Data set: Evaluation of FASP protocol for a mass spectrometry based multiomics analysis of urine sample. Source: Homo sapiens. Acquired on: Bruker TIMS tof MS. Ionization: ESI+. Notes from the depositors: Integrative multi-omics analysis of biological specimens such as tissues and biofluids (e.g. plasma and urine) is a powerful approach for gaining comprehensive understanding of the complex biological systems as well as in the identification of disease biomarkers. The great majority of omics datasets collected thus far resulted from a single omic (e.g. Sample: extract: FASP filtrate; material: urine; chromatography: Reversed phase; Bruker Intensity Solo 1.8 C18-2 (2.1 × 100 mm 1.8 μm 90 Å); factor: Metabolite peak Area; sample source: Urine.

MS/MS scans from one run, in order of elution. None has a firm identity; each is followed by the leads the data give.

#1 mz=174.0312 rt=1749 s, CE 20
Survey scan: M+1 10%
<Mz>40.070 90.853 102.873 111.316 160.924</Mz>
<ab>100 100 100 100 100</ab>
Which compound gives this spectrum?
Tentative composition C5H8N3O2S+. This scan alone may not settle the call. Much of the strong signal is not assigned to this ion.

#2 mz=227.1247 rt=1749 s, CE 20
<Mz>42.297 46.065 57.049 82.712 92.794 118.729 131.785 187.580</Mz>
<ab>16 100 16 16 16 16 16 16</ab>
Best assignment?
Tentative composition C12H19O4+. This scan alone may not settle the call. Much of the strong signal is not assigned to this ion.

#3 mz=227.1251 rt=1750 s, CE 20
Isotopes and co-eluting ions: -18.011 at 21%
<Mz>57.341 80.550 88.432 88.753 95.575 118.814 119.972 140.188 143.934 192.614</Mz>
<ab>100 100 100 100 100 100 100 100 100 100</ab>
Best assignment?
Tentative composition C12H19O4+. This scan alone may not settle the call. Much of the strong signal is not assigned to this ion.

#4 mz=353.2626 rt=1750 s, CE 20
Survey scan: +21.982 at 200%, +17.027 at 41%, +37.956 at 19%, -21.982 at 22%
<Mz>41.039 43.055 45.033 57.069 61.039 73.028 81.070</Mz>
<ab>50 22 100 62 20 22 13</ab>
<annotation>"C3H5+" "C3H7+" "C2H5O+" "C4H9+" "" "C3H5O2+" "C6H9+"</annotation>
What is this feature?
Tentative composition C21H37O4+. This ion alone may not settle the call.

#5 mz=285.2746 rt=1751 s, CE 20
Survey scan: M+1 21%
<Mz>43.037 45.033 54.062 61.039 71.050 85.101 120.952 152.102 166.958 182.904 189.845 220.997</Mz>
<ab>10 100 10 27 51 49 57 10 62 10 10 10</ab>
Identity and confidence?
Low-mass fragments fit 85.101 C6H13+, 45.033 C2H5O+.

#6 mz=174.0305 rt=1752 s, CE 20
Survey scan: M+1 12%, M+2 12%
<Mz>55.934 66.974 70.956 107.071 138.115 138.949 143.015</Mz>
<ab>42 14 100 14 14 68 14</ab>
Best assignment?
Reads as inorganic or metal-containing ion.

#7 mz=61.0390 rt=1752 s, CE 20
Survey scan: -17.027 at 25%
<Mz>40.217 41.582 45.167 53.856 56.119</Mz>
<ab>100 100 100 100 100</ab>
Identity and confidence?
Tentative composition CH5N2O+. This scan alone may not settle the call. Much of the strong signal is not assigned to this ion.

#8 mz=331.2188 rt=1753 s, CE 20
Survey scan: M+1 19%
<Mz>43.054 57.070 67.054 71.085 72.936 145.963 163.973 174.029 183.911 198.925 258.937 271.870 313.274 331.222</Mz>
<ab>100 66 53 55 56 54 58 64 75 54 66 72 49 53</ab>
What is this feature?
Low-mass fragments fit 71.085 C5H11+, 57.070 C4H9+, 43.054 C3H7+.

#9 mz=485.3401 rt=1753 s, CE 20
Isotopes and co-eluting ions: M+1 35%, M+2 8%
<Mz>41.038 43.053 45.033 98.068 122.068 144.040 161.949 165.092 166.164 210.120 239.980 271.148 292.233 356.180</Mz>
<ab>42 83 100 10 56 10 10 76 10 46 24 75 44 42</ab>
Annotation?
Low-mass fragments fit 45.033 C2H5O+, 43.053 C3H7+, 41.038 C3H5+.

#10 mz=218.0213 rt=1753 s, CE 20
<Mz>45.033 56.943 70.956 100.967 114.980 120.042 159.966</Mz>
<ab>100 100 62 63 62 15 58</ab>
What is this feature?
Reads as inorganic or metal-containing ion.

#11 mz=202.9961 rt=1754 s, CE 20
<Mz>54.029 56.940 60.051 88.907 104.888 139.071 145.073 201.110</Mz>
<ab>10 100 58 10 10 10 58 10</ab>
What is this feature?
Reads as inorganic or metal-containing ion. This scan alone may not settle the call.

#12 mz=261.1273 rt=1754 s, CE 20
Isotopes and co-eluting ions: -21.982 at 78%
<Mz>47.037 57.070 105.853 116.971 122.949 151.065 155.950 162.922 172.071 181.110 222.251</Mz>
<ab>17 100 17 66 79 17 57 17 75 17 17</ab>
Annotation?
Tentative composition C10H22NaO6+. This ion alone may not settle the call. Much of the strong signal is not assigned to this ion.

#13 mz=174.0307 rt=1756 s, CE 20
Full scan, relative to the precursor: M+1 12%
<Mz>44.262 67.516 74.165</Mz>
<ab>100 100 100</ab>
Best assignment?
Tentative composition C5H8N3O2S+. This scan alone may not settle the call. Much of the strong signal is not assigned to this ion.

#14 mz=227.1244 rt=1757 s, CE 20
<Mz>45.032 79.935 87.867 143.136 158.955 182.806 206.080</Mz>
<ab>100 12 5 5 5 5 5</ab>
<annotation>"C2H5O+ (loss of C10H14O3)" "" "" "" "" "" ""</annotation>
What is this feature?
Tentative composition C12H19O4+. May be an in-source fragment.

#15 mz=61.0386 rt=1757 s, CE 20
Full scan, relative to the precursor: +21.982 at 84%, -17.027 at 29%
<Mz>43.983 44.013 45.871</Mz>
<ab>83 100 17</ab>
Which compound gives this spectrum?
[M+H]+ of CH4N2O; a weak lead is Urea, NC(N)=O or something close to it. Much of the strong signal is not assigned to this ion.

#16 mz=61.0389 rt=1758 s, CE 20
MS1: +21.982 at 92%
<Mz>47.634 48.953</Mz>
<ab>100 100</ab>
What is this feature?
Tentative composition CH5N2O+. This scan alone may not settle the call. Much of the strong signal is not assigned to this ion.

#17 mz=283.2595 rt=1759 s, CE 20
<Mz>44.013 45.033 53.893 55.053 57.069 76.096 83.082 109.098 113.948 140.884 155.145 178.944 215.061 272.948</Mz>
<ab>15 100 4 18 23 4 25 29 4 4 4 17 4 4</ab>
<annotation>"" "C2H5O+" "" "C4H7+" "C4H9+" "" "" "" "" "" "" "" "" ""</annotation>
Annotation?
Tentatively the lipid FA 18:1 (C18H34O2, [M+H]+). This scan alone may not settle the call. The spectrum may be mixed.

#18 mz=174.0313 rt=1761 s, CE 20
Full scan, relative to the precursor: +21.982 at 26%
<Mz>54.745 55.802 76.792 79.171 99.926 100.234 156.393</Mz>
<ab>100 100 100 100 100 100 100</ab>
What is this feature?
Tentative composition C5H8N3O2S+. This scan alone may not settle the call. Much of the strong signal is not assigned to this ion.

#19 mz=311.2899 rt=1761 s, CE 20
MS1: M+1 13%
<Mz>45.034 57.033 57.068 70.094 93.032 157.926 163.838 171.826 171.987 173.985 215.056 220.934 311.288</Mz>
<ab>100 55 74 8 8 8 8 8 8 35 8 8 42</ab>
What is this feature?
Low-mass fragments fit 57.068 C4H9+, 57.033 C3H5O+, 45.034 C2H5O+. Tentative formulas, best first: C20H39O2+ 0.44.

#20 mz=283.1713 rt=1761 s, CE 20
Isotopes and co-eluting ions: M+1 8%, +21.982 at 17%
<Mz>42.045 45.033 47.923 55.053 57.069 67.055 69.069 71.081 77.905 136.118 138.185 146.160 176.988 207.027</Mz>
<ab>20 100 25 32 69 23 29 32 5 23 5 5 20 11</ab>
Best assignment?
Low-mass fragments fit 69.069 C5H9+, 67.055 C5H7+, 57.069 C4H9+, 55.053 C4H7+, 45.033 C2H5O+. Tentative formulas, best first: C16H27O2S+ 0.28; C12H27O7+ 0.13.

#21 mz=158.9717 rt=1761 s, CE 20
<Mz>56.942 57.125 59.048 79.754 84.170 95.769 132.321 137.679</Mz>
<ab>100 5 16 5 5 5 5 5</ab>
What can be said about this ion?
Reads as inorganic or metal-containing ion. This scan alone may not settle the call.

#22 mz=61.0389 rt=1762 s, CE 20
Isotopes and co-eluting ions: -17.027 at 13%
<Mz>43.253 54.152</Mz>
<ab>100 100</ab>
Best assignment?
Tentative composition CH5N2O+. This scan alone may not settle the call. Much of the strong signal is not assigned to this ion.

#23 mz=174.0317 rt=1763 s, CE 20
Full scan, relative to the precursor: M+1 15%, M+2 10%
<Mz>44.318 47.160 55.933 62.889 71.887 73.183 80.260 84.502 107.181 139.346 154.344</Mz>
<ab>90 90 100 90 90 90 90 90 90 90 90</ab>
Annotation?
Tentative composition C5H8N3O2S+. Much of the strong signal is not assigned to this ion.

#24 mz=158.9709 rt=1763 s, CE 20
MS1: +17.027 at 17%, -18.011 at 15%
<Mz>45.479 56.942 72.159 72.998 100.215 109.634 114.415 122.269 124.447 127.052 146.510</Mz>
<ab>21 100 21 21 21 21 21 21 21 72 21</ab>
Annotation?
Probably not a sample metabolite as such: iron adduct ion, FeC4H7O3+. This scan alone may not settle the call.

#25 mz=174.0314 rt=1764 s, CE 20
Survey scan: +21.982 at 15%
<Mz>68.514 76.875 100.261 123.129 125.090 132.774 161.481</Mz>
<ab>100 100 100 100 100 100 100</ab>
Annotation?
Tentative composition C5H8N3O2S+. Much of the strong signal is not assigned to this ion.

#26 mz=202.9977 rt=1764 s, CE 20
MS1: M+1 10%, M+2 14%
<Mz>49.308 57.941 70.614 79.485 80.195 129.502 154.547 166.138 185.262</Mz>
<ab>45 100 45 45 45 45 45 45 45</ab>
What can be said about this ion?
Reads as inorganic or metal-containing ion. This scan alone may not settle the call.

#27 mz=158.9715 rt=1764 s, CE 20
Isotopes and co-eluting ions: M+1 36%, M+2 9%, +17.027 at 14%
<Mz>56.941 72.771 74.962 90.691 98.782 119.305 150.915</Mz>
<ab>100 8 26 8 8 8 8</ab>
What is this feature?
Probably not a sample metabolite as such: iron adduct ion, FeC4H7O3+. This scan alone may not settle the call.

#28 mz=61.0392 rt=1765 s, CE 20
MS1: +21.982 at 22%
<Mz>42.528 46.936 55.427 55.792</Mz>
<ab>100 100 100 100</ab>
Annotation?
Tentative composition CH5N2O+. This scan alone may not settle the call. Much of the strong signal is not assigned to this ion.

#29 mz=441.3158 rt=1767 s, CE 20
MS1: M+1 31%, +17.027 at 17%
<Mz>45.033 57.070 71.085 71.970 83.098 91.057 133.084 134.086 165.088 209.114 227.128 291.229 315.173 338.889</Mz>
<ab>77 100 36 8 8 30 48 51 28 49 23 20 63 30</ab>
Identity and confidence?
Low-mass fragments fit 71.085 C5H11+, 57.070 C4H9+, 45.033 C2H5O+.
